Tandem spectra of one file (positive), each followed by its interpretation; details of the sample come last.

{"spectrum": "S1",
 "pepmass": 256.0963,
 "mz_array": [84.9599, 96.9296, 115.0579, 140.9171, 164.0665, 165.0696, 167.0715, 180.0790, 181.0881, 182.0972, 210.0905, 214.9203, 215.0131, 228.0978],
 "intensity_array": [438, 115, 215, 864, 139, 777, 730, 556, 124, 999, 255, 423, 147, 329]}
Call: Ion C15H14NO3+, likely [M+H]+ of C15H13NO3; structure open. It comes off at 20.8 min.

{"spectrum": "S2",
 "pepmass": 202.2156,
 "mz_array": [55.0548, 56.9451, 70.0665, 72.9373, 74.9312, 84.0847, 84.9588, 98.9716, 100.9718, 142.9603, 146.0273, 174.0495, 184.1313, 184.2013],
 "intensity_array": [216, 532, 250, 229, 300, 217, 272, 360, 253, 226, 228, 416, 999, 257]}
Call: No annotation. It comes off at 20.8 min.

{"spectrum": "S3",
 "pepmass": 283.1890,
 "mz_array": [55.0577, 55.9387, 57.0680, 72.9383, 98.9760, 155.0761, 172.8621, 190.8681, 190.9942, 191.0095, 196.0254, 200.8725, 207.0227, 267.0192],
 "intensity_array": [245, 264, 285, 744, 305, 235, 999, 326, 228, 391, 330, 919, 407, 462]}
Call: No confident match or formula. It comes off at 21.0 min.

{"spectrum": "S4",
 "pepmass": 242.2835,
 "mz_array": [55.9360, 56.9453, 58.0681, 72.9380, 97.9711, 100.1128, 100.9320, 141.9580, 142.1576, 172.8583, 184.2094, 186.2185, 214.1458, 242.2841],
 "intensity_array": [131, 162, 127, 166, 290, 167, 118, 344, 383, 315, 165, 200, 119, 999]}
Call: Ion formula C16H36N+; adduct and structure open. Much of the strong signal is not assigned to this ion. It comes off at 21.0 min.

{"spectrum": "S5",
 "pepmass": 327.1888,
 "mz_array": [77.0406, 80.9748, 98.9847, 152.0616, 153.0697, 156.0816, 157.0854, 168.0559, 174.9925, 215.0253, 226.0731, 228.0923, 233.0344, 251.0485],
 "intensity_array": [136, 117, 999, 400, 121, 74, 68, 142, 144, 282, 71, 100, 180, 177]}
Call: By mass alone: 156.0816 C11H10N+. It comes off at 21.0 min.

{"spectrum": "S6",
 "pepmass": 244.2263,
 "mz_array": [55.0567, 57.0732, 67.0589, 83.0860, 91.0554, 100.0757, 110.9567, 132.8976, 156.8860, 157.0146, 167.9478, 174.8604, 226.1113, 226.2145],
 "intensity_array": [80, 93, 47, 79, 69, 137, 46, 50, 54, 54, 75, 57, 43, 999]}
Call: Ion C14H30NO2+, likely [M+H]+ of C14H29NO2; structure open. It comes off at 21.0 min.

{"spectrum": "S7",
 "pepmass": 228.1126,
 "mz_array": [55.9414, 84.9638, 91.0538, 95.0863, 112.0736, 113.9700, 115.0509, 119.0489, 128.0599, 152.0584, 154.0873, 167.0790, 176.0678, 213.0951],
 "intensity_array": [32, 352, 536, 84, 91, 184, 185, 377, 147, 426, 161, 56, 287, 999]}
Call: By mass alone: 154.0873 C8H12NO2+, 95.0863 C7H11+, 91.0538 C7H7+. Often a marker: 91.0538 (benzyl or tropylium); isomers are possible. It comes off at 21.0 min.

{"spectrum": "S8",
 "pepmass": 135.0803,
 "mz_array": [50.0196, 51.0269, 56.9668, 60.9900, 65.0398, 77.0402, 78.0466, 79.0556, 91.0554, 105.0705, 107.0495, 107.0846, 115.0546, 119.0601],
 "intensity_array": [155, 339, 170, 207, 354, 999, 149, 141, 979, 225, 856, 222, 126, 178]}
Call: Ion C9H11O+, likely [M+H]+ of C9H10O; structure open. It comes off at 21.1 min.

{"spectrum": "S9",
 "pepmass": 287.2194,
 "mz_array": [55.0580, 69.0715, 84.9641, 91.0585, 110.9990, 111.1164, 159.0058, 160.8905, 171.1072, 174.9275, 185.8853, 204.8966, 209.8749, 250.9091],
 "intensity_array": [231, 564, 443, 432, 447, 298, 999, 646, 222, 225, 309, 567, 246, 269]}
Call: By mass alone: 111.1164 C8H15+. It comes off at 21.2 min.

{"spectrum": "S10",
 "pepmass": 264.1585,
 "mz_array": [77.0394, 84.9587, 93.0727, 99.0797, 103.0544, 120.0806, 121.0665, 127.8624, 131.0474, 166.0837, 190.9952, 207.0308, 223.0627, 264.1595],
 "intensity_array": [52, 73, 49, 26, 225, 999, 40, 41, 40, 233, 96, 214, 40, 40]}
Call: Likely Phe-C6:0, CCCCCC(=O)NC(Cc1ccccc1)C(=O)O or a close isomer (C15H21NO3, [M+H]+). A better scan would help confirm this. It comes off at 21.2 min.
Chance of each structure for C15H21NO3 [M+H]+: Phe-C6:0, CCCCCC(=O)NC(Cc1ccccc1)C(=O)O: 37%; 2-(4-methylpentanoylamino)-3-phenylpropanoic acid, CC(C)CCC(=O)NC(Cc1ccccc1)C(=O)O: 22%; none of these: 41%
Fragment ions: m/z 77.0394 C6H5+ (loss of C9H17NO3); m/z 103.0544 C8H7+ (loss of C7H15NO3); m/z 120.0806 C8H10N+ (loss of C7H12O3); m/z 264.1595 C15H22NO3+ (precursor)

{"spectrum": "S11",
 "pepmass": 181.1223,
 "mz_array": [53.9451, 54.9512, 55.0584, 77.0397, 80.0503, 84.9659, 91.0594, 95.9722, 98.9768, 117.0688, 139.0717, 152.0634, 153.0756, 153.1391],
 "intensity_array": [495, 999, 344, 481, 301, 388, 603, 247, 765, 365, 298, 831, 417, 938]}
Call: Tentative composition C11H17O2+. Much of the strong signal is not assigned to this ion. It comes off at 21.3 min.

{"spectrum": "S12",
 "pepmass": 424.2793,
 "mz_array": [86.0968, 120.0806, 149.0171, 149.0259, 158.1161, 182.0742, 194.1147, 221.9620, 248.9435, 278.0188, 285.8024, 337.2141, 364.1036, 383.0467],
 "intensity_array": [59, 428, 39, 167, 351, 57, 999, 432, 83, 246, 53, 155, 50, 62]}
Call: Tentative composition C22H38N3O5+. Likely class: Carboxylic acids and derivatives. It comes off at 21.4 min.
Chance of each structure for C22H34N2O5 [M+NH4]+: CCOC(=O)C(Cc1ccccc1)NC(=O)C(CC(C)C)NC(=O)OC(C)(C)C (in silico): 10%; none of these: 90%
Fragment ions: m/z 86.0968 C5H12N+; m/z 120.0806 C8H10N+; m/z 194.1147 C6H16N3O4+; m/z 337.2141 C18H29N2O4+ (loss of C4H9NO)

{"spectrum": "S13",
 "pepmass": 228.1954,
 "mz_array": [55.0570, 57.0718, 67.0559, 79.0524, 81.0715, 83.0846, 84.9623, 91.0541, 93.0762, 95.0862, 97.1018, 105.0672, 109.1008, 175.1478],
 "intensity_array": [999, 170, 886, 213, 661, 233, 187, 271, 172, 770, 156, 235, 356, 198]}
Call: Ion formula C13H26NO2+; adduct and structure open. A better scan would help confirm this. Much of the strong signal is not assigned to this ion. It comes off at 21.5 min.

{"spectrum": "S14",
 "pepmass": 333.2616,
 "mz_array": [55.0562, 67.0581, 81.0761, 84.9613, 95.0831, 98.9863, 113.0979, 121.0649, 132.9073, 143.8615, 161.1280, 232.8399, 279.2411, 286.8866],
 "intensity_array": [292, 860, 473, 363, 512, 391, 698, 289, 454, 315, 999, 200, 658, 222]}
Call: Tentative composition C18H37O5+. A better scan would help confirm this. Much of the strong signal is not assigned to this ion. It comes off at 21.5 min.

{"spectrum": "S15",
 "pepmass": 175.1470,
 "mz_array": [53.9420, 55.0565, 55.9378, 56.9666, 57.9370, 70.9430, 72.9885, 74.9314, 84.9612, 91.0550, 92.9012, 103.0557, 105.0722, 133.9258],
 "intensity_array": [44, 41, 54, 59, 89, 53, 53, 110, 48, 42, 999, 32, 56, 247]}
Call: Tentative composition C13H19+. The call may need more than this one scan. Much of the strong signal is not assigned to this ion. It comes off at 21.6 min.

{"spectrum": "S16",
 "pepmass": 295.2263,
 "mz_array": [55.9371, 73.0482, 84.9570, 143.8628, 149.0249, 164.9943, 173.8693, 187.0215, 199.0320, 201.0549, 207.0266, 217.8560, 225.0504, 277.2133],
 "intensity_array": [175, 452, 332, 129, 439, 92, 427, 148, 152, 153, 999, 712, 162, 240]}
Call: Ion formula C18H31O3+; adduct and structure open. A better scan would help confirm this. Much of the strong signal is not assigned to this ion. It comes off at 21.7 min.

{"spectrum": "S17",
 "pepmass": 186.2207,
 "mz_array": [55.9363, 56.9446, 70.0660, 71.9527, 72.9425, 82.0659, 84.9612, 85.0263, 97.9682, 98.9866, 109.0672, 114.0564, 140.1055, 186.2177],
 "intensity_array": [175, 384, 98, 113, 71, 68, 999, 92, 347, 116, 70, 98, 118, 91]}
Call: Tentative composition C12H28N+. The call may need more than this one scan. Much of the strong signal is not assigned to this ion. It comes off at 21.7 min.

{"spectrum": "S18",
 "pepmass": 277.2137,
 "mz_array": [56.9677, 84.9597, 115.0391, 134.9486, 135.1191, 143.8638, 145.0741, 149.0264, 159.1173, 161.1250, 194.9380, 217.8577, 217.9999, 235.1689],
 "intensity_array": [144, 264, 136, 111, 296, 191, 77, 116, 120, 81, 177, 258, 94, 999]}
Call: Unassigned. It comes off at 21.7 min.

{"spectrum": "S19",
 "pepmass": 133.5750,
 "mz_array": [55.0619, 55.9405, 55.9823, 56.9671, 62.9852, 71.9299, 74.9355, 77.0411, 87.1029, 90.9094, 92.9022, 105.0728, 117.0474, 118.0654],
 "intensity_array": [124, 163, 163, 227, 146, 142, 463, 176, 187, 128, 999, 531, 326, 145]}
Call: Unknown. It comes off at 21.7 min.

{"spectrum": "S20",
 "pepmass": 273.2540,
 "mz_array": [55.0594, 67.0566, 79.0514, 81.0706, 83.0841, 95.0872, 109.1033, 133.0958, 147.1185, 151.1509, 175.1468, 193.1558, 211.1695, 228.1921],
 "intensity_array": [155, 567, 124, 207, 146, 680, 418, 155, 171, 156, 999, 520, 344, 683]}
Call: No annotation. It comes off at 21.7 min.

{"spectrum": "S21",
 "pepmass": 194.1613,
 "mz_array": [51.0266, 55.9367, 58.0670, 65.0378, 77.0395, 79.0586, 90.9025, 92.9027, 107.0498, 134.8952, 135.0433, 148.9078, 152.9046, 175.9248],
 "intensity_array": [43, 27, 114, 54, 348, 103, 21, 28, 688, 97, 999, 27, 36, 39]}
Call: Unassigned. It comes off at 21.8 min.

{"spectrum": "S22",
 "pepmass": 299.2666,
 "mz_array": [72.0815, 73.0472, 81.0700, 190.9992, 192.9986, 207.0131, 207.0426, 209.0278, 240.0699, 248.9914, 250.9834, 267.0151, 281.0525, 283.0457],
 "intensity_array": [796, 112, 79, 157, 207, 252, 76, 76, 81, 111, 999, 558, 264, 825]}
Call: By mass alone: 81.0700 C6H9+, 72.0815 C4H10N+. It comes off at 21.8 min.

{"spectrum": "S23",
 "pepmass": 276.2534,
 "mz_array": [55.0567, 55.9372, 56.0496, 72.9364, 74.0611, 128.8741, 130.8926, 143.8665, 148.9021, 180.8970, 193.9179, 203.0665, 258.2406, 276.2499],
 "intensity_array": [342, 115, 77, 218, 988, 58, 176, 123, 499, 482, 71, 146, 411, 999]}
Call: By mass alone: 74.0611 C3H8NO+, 56.0496 C3H6N+. It comes off at 21.9 min.

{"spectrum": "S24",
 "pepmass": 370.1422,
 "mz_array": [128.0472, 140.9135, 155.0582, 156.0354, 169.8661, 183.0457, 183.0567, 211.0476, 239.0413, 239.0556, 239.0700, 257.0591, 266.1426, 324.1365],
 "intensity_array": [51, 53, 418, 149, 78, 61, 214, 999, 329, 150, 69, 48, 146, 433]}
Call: Mass differences fit CH2O2 to 324.1365. Tentative formulas, best first: C16H24N3O5S+ (score 0.61, explains 79%). The first would be C16H23N3O5S as [M+H]+. Under C16H24N3O5S+: peaks explained: 324.1365 C15H22N3O3S+, 257.0591 C10H13N2O4S+. It comes off at 22.0 min.

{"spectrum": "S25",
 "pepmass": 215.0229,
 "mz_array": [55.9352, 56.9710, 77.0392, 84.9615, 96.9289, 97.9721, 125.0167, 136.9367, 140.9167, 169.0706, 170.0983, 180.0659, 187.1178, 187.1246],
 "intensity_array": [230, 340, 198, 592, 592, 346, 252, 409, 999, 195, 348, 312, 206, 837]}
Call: By mass alone: 77.0392 C6H5+. It comes off at 22.0 min.

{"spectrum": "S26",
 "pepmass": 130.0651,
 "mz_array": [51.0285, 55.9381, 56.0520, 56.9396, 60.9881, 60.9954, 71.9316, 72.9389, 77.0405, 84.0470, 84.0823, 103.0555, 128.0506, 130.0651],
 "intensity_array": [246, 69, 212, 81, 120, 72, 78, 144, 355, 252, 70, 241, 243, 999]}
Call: Tentative composition C9H8N+. It comes off at 22.1 min.

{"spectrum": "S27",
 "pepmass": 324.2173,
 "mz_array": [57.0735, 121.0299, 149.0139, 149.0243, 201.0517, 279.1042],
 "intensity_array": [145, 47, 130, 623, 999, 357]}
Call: Ion formula C18H30NO4+; adduct and structure open. A better scan would help confirm this. Much of the strong signal is not assigned to this ion. It comes off at 22.1 min.

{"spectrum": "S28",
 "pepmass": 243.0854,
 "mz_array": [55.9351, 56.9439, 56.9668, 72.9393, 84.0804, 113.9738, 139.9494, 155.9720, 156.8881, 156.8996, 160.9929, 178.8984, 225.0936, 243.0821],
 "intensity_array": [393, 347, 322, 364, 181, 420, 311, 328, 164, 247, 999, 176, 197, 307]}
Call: By mass alone: 84.0804 C5H10N+. Often a marker: 84.0804 (lysine or pipecolate immonium); isomers are possible. It comes off at 22.1 min.

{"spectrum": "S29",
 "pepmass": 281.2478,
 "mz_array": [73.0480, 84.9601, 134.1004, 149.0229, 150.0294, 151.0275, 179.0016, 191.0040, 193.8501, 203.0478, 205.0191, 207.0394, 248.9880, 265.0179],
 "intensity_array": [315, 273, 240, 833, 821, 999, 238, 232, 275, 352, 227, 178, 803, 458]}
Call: Tentative composition C18H33O2+. The call may need more than this one scan. Much of the strong signal is not assigned to this ion. It comes off at 22.1 min.

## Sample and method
Source given for the study: vinegar
Mass spectrometer: Agilent 5977B,  TripleTOF5600
Run details: material: commercial vinegar
Dataset: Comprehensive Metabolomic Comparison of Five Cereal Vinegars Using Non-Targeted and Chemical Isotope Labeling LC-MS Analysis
Keywords: GC-MS, LC-MS
